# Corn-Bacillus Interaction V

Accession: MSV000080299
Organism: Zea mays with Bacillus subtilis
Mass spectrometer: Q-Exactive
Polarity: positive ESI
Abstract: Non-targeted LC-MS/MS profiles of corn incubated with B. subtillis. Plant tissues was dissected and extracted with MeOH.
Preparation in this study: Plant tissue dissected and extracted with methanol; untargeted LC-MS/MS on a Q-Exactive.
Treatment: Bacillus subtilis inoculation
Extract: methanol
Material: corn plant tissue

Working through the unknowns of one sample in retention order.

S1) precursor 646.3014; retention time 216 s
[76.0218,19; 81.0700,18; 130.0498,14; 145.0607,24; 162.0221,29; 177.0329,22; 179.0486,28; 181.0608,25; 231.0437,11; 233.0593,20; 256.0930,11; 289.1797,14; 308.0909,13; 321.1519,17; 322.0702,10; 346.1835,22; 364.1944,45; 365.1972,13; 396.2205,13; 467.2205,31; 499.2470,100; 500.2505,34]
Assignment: By mass alone: 145.0607 C5H9N2O3+, 130.0498 C5H8NO3+, 81.0700 C6H9+. No confident formula. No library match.

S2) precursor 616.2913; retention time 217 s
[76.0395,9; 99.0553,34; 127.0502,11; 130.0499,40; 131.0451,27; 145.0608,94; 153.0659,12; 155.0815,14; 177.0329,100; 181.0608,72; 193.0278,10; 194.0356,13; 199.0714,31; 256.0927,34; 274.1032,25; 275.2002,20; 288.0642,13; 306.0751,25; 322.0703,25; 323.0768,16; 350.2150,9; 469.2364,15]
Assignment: By mass alone: 153.0659 C7H9N2O2+, 145.0608 C5H9N2O3+, 130.0499 C5H8NO3+, 127.0502 C5H7N2O2+, 99.0553 C4H7N2O+, 76.0395 C2H6NO2+. No confident formula. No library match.

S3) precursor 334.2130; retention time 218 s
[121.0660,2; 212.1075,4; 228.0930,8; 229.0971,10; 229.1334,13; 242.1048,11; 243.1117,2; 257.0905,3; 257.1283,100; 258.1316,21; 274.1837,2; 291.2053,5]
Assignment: Ion formula probably C18H28N3O3+. Confidence 0.80.
Peak formulas, by exact mass: 229.1334 = C14H17N2O+; 257.1283 = C15H17N2O2+ (C3H11NO lost); 291.2053 = C17H27N2O2+ (HNCO lost)

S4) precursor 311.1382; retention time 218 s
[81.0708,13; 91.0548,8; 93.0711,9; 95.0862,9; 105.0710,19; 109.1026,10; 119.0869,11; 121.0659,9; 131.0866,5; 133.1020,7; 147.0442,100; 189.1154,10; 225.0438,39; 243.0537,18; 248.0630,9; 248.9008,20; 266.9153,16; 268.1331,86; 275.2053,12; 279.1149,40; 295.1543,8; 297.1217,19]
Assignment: Mass differences fit HNCO to 268.1331. By mass alone: 133.1020 C10H13+, 95.0862 C7H11+, 91.0548 C7H7+. No confident formula. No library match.

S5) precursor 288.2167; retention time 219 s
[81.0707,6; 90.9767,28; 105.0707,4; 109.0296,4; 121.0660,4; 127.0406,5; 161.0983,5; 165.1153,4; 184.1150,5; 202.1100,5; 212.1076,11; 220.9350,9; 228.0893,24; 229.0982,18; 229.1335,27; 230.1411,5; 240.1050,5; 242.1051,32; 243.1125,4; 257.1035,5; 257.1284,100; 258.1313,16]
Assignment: Ion formula probably C15H30NO4+. The call may need more than this one scan. Some main peaks are unassigned, so the spectrum may be mixed.

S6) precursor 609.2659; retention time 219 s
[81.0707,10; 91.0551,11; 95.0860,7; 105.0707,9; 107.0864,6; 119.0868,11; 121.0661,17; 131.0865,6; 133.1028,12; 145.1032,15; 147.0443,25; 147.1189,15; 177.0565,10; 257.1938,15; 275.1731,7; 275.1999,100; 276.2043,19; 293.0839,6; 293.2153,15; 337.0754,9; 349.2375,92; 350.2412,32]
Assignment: C27H46O13P+; most likely C27H45O13P as [M+H]+. No structure assigned. Confidence 0.77.
Peak formulas, by exact mass: 81.0707 = C6H9+; 91.0551 = C7H7+; 95.0860 = C7H11+; 105.0707 = C8H9+; 107.0864 = C8H11+; 131.0865 = C10H11+; 147.0443 = C9H7O2+; 275.1999 = C18H27O2+; 349.2375 = C21H33O4+

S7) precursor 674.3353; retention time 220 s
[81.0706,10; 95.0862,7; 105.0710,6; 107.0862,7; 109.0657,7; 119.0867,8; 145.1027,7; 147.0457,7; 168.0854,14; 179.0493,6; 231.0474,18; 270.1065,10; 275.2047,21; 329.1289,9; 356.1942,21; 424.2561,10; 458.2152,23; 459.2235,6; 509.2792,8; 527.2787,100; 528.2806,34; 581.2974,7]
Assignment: By mass alone: 109.0657 C7H9O+, 107.0862 C8H11+, 95.0862 C7H11+, 81.0706 C6H9+. No confident formula. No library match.

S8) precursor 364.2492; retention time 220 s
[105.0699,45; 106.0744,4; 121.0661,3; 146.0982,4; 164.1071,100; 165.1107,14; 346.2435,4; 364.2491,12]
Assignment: Ion formula probably C21H34NO4+. Confidence 0.65.
Peak formulas, by exact mass: 105.0699 = C8H9+; 164.1071 = C10H14NO+; 364.2491 = C21H34NO4+ precursor
